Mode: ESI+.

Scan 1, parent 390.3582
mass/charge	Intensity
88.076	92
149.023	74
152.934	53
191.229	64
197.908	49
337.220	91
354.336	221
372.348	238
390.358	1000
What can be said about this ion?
Mass differences fit H2O to 372.348, 2 H2O to 354.336. Candidate ion formulas, none certain: C22H48NO4+, score 0.89. Top candidate: [M+H]+ of C22H47NO4. If C22H48NO4+: assigned ions: 372.348 C22H46NO3+, 354.336 C22H44NO2+, 88.076 C4H10NO+. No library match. Retention 3.9 min.

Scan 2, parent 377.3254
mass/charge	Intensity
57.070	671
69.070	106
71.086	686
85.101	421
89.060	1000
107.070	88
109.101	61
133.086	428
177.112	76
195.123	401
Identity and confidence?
[M+H]+ of C21H44O5; a weak lead is 2-[2-[2-(2-tridecoxyethoxy)ethoxy]ethoxy]ethanol, CCCCCCCCCCCCCOCCOCCOCCOCCO or something close to it. Class: Organooxygen compounds. Retention 5.9 min.
Ranked candidates for C21H44O5 [M+H]+: 2-[2-[2-(2-tridecoxyethoxy)ethoxy]ethoxy]ethanol, CCCCCCCCCCCCCOCCOCCOCCOCCO 0.58; something else 0.42
Assigned peaks: 195.123 C8H19O5+ loss of C13H26; 109.101 C8H13+; 107.070 C4H11O3+; 85.101 C6H13+; 71.086 C5H11+; 69.070 C5H9+; 57.070 C4H9+

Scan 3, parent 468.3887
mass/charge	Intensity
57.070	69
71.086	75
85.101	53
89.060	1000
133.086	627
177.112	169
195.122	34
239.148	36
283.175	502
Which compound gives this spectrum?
Likely formula C24H50O7 ([M+NH4]+, ion C24H54NO7+). Class: Organooxygen compounds. Retention 5.6 min.
Ranked candidates for C24H50O7 [M+NH4]+: Hexaethylene glycol monododecyl ether, CCCCCCCCCCCCOCCOCCOCCOCCOCCOCCO 0.38; CCCCCCCCCCC(C)OCCOCCOCCOCCOCCOCCO (in silico) 0.05; something else 0.57
Assigned peaks: 283.175 C12H27O7+ loss of C12H27N; 85.101 C6H13+; 71.086 C5H11+; 57.070 C4H9+

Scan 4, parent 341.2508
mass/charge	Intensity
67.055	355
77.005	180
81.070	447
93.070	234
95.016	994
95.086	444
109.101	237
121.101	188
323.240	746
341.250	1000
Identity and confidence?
Tentative composition C19H34NO4+. The selected precursor is its M+1 isotope peak. Retention 4.3 min.

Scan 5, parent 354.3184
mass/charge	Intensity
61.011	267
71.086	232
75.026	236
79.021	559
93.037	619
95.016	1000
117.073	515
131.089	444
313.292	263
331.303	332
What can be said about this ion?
Fragments with one fitting formula: 71.086 C5H11+. No formula scored well. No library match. Retention 5.1 min.

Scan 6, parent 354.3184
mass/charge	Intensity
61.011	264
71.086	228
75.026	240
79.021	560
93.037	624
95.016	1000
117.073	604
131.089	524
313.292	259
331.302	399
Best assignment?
Fragments with one fitting formula: 71.086 C5H11+. No formula scored well. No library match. Retention 6.3 min.

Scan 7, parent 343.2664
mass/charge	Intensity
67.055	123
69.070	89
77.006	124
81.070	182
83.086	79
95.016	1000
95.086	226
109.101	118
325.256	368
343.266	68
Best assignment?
Likely formula C20H38O2S ([M+H]+, ion C20H39O2S+). Retention 4.0 min.
Ranked candidates for C20H38O2S [M+H]+: CCCCCC=CCC=CCCCCCCCCS(=O)CCO (in silico) 0.18; something else 0.82
Assigned peaks: 343.266 precursor; 325.256 C20H37OS+ loss of H2O; 109.101 C8H13+; 95.086 C7H11+; 95.016 C2H7O2S+; 83.086 C6H11+; 81.070 C6H9+; 77.006 C2H5OS+; 69.070 C5H9+; 67.055 C5H7+

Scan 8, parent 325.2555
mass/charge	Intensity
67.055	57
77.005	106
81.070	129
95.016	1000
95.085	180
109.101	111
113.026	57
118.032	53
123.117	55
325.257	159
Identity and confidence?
Tentative composition C20H37OS+. Another ion of the same compound would help confirm this. Much of the strong signal is not assigned to this ion. Retention 3.8 min.

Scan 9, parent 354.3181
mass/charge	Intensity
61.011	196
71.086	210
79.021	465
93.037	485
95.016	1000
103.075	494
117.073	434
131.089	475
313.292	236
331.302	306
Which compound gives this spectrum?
Fragments with one fitting formula: 103.075 C5H11O2+, 71.086 C5H11+. No formula scored well. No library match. Retention 4.8 min.

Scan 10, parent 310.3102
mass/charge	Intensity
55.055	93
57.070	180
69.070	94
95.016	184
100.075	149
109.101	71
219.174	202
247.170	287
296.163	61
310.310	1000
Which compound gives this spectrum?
Tentative composition C20H40NO+. Retention 5.5 min.

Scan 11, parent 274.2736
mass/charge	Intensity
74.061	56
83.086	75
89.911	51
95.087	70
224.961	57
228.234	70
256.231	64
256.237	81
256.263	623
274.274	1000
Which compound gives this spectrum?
Likely formula C16H35NO2 ([M+H]+, ion C16H36NO2+). Retention 3.6 min.
Assigned peaks: 274.274 precursor; 256.263 C16H34NO+ loss of H2O; 83.086 C6H11+ loss of C10H25NO2; 74.061 C3H8NO+

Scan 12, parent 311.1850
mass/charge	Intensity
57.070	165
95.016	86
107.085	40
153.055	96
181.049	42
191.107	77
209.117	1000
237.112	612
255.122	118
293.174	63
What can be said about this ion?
Likely formula C17H26O5 ([M+H]+, ion C17H27O5+). Retention 4.0 min.
Assigned peaks: 293.174 C17H25O4+ loss of H2O; 255.122 C13H19O5+ loss of C4H8; 237.112 C13H17O4+ loss of C4H10O; 209.117 C12H17O3+ loss of C5H10O2; 191.107 C12H15O2+ loss of C5H12O3; 181.049 C9H9O4+ loss of C8H18O; 153.055 C8H9O3+ loss of C9H18O2; 107.085 C8H11+; 57.070 C4H9+

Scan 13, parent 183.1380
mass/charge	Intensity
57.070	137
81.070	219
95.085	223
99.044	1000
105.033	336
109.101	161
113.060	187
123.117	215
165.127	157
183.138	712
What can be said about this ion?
Likely formula C11H18O2 ([M+H]+, ion C11H19O2+). Retention 3.8 min.
Assigned peaks: 183.138 precursor; 165.127 C11H17O+ loss of H2O; 123.117 C9H15+ loss of C2H4O2; 113.060 C6H9O2+ loss of C5H10; 109.101 C8H13+ loss of C3H6O2; 99.044 C5H7O2+ loss of C6H12; 95.085 C7H11+ loss of C4H8O2; 81.070 C6H9+ loss of C5H10O2; 57.070 C4H9+ loss of C7H10O2

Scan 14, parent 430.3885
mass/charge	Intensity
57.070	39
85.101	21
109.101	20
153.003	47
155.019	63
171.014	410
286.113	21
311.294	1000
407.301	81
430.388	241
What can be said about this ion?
Tentative composition C25H52NO4+. Retention 6.3 min.
Assigned peaks: 430.388 precursor; 311.294 C20H39O2+ loss of C5H13NO2

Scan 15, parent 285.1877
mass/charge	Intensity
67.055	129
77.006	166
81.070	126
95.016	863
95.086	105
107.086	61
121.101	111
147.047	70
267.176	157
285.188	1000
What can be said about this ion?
Fragments with one fitting formula: 121.101 C9H13+, 107.086 C8H11+, 95.086 C7H11+, 81.070 C6H9+, 67.055 C5H7+. Candidate ion formulas, none certain: C16H29O2S+, score 0.38. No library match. Retention 3.7 min.

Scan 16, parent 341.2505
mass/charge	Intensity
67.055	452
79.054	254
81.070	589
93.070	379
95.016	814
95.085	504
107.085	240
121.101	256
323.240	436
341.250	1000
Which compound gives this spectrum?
Mass differences fit H2O to 323.240. Candidate ion formulas, none certain: C20H37O2S+, score 0.77. If C20H37O2S+: assigned ions: 323.240 C20H35OS+, 121.101 C9H13+, 107.085 C8H11+, 95.085 C7H11+, 95.016 C2H7O2S+, 93.070 C7H9+, 81.070 C6H9+, 79.054 C6H7+, 67.055 C5H7+. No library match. Retention 5.1 min.

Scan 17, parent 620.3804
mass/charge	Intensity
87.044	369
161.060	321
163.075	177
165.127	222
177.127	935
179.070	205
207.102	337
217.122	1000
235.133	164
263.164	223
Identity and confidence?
Fragments with one fitting formula: 165.127 C11H17O+, 87.044 C4H7O2+. Candidate ion formulas, none certain: C34H54NO9+, score 0.14. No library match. Retention 4.4 min.

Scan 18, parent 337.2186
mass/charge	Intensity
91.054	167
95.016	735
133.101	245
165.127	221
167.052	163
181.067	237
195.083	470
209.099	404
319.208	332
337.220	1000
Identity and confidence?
Mass differences fit H2O to 319.208. Candidate ion formulas, none certain: C20H33O2S+, score 0.90. If C20H33O2S+: fragments: 319.208 C20H31OS+, 209.099 C12H17OS+, 195.083 C11H15OS+, 181.067 C10H13OS+, 167.052 C9H11OS+, 165.127 C11H17O+, 133.101 C10H13+, 95.016 C2H7O2S+, 91.054 C7H7+. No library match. Retention 4.5 min.

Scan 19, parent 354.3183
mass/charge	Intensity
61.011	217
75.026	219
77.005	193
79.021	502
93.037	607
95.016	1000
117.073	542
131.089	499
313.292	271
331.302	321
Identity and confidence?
No formula scored well. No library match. Retention 6.0 min.

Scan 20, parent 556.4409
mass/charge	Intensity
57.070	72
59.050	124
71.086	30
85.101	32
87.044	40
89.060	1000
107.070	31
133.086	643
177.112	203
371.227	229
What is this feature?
[M+NH4]+ of C28H58O9; probably Octaethylene glycol monododecyl ether, CCCCCCCCCCCCOCCOCCOCCOCCOCCOCCOCCOCCO or a near isomer. Class: Organooxygen compounds. Retention 5.6 min.
Ranked candidates for C28H58O9 [M+NH4]+: Octaethylene glycol monododecyl ether, CCCCCCCCCCCCOCCOCCOCCOCCOCCOCCOCCOCCO 0.70; something else 0.30
Assigned peaks: 371.227 C16H35O9+ loss of C12H27N; 177.112 C8H17O4+; 133.086 C6H13O3+; 89.060 C4H9O2+; 87.044 C4H7O2+; 59.050 C3H7O+; 57.070 C4H9+

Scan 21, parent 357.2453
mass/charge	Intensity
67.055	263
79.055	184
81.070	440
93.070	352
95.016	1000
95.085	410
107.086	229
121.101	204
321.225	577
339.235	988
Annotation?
Mass differences fit H2O to 339.235, 2 H2O to 321.225. Candidate ion formulas, none certain: C20H37O3S+, score 0.85. If C20H37O3S+: peaks explained: 339.235 C20H35O2S+, 321.225 C20H33OS+, 121.101 C9H13+, 107.086 C8H11+, 95.085 C7H11+, 95.016 C2H7O2S+, 93.070 C7H9+, 81.070 C6H9+, 79.055 C6H7+, 67.055 C5H7+. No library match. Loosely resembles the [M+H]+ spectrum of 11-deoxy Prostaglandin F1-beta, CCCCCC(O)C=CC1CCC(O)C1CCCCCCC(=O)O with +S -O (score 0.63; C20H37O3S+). Retention 3.8 min.

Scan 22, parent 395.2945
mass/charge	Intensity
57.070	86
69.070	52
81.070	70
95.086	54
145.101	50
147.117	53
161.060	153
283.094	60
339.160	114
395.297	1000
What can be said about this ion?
Fragments with one fitting formula: 147.117 C11H15+, 145.101 C11H13+, 95.086 C7H11+, 81.070 C6H9+, 69.070 C5H9+, 57.070 C4H9+. No formula scored well. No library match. Retention 6.2 min.

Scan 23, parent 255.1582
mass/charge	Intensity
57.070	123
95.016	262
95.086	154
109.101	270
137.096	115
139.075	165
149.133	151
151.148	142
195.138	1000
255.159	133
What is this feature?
Likely formula C14H22O4 ([M+H]+, ion C14H23O4+). Retention 3.6 min.
Assigned peaks: 255.159 precursor; 195.138 C12H19O2+ loss of C2H4O2; 151.148 C11H19+ loss of C3H4O4; 149.133 C11H17+ loss of C3H6O4; 139.075 C8H11O2+ loss of C6H12O2; 137.096 C9H13O+ loss of C5H10O3; 109.101 C8H13+ loss of C6H10O4; 95.086 C7H11+ loss of C7H12O4; 57.070 C4H9+ loss of C10H14O4

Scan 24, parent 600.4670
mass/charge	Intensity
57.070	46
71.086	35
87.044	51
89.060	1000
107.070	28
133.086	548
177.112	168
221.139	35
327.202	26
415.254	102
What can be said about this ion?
[M+NH4]+ of C30H62O10; probably Polidocanol, CCCCCCCCCCCCOCCOCCOCCOCCOCCOCCOCCOCCOCCO or a near isomer. Class: Organooxygen compounds. Retention 5.6 min.
Ranked candidates for C30H62O10 [M+NH4]+: Polidocanol, CCCCCCCCCCCCOCCOCCOCCOCCOCCOCCOCCOCCOCCO 0.86; something else 0.14
Assigned peaks: 415.254 C18H39O10+ loss of C12H27N; 177.112 C8H17O4+; 133.086 C6H13O3+; 89.060 C4H9O2+; 87.044 C4H7O2+; 57.070 C4H9+

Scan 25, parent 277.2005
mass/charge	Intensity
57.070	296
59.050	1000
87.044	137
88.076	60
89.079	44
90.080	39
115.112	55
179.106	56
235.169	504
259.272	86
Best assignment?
Likely formula C14H28O5 ([M+H]+, ion C14H29O5+). Retention 4.4 min.
Assigned peaks: 179.106 C11H15O2+ loss of C3H14O3; 115.112 C7H15O+ loss of C7H14O4; 87.044 C4H7O2+ loss of C10H22O3; 59.050 C3H7O+; 57.070 C4H9+

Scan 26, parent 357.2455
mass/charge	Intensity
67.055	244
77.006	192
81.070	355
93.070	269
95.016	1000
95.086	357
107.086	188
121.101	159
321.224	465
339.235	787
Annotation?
Mass differences fit H2O to 339.235, 2 H2O to 321.224. Candidate ion formulas, none certain: C20H37O3S+, score 0.80. If C20H37O3S+: fragments: 339.235 C20H35O2S+, 321.224 C20H33OS+, 121.101 C9H13+, 107.086 C8H11+, 95.086 C7H11+, 95.016 C2H7O2S+, 93.070 C7H9+, 81.070 C6H9+, 77.006 C2H5OS+, 67.055 C5H7+. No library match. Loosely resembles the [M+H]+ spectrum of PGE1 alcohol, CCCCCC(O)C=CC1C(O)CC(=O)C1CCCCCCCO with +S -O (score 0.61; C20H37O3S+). Retention 4.0 min.

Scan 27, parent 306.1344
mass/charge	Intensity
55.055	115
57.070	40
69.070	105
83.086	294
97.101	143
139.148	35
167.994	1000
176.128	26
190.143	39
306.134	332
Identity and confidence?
Tentative composition C17H24NS2+. Retention 3.6 min.
Assigned peaks: 306.134 precursor; 167.994 C7H6NS2+ loss of C10H18; 97.101 C7H13+; 83.086 C6H11+; 69.070 C5H9+; 55.055 C4H7+

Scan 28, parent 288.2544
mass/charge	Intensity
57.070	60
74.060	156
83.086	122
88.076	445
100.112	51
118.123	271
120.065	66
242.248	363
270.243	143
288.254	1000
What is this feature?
Likely formula C16H33NO3 ([M+H]+, ion C16H34NO3+). Class: Carboxylic acids and derivatives. Retention 4.3 min.
Ranked candidates for C16H33NO3 [M+H]+: 2-[dodecyl(2-hydroxyethyl)amino]acetic acid, CCCCCCCCCCCCN(CCO)CC(=O)O 0.25; something else 0.75
Assigned peaks: 288.254 precursor; 270.243 C16H32NO2+ loss of H2O; 242.248 C15H32NO+ loss of CH2O2; 120.065 C4H10NO3+ loss of C12H24; 118.123 C6H16NO+ loss of C10H18O2; 100.112 C6H14N+ loss of C10H20O3; 88.076 C4H10NO+; 83.086 C6H11+; 74.060 C3H8NO+; 57.070 C4H9+

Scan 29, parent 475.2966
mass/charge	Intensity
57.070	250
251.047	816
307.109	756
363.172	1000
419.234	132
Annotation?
Tentatively bis(2,4-ditert-butylphenyl) hydrogen phosphate, CC(C)(C)c1ccc(OP(=O)(O)Oc2ccc(C(C)(C)C)cc2C(C)(C)C)c(C(C)(C)C)c1 (C28H43O4P, [M+H]+). Class: Organic phosphoric acids and derivatives. Retention 6.0 min.
Ranked candidates for C28H43O4P [M+H]+: bis(2,4-ditert-butylphenyl) hydrogen phosphate, CC(C)(C)c1ccc(OP(=O)(O)Oc2ccc(C(C)(C)C)cc2C(C)(C)C)c(C(C)(C)C)c1 0.59; something else 0.41
Assigned peaks: 419.234 C24H36O4P+ loss of C4H8; 363.172 C20H28O4P+ loss of C8H16; 307.109 C16H20O4P+ loss of C12H24; 251.047 C12H12O4P+; 57.070 C4H9+

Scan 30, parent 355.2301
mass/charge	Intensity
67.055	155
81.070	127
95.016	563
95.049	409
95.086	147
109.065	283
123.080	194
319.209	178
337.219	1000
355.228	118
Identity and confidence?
Mass differences fit H2O to 337.219, 2 H2O to 319.209. Candidate ion formulas, none certain: C20H35O3S+, score 0.70. If C20H35O3S+: fragments: 337.219 C20H33O2S+, 319.209 C20H31OS+, 123.080 C8H11O+, 109.065 C7H9O+, 95.086 C7H11+, 95.049 C6H7O+, 95.016 C2H7O2S+, 81.070 C6H9+, 67.055 C5H7+. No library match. Retention 4.2 min.

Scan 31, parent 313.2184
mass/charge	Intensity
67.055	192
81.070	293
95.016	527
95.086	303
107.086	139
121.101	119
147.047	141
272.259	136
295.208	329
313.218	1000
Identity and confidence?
Tentative composition C18H33O2S+. Retention 4.5 min.
Assigned peaks: 313.218 precursor; 295.208 C18H31OS+ loss of H2O; 147.047 C6H11O2S+ loss of C12H22; 121.101 C9H13+ loss of C9H20O2S; 107.086 C8H11+; 95.086 C7H11+; 95.016 C2H7O2S+; 81.070 C6H9+; 67.055 C5H7+

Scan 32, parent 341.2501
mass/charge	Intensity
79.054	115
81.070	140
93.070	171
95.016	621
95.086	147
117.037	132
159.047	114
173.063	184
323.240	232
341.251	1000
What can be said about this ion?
Mass differences fit H2O to 323.240. Fragments with one fitting formula: 95.086 C7H11+, 93.070 C7H9+, 81.070 C6H9+, 79.054 C6H7+. Candidate ion formulas, none certain: C20H37O2S+, score 0.33. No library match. Retention 5.6 min.

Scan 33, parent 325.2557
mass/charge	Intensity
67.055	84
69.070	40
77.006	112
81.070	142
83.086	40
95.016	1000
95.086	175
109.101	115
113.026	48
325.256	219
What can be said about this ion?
Tentative composition C20H37OS+. Another ion of the same compound would help confirm this. Much of the strong signal is not assigned to this ion. Retention 4.0 min.

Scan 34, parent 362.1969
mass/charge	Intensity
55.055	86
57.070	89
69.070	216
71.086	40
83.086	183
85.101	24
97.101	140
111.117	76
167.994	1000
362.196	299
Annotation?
Fragments with one fitting formula: 111.117 C8H15+, 97.101 C7H13+, 83.086 C6H11+, 69.070 C5H9+, 57.070 C4H9+, 55.055 C4H7+. Candidate ion formulas, none certain: C21H32NS2+, score 0.09. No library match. Retention 5.2 min.

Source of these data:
Instrument: Q Exactive
Run type: blank
Study: Bacteriophage
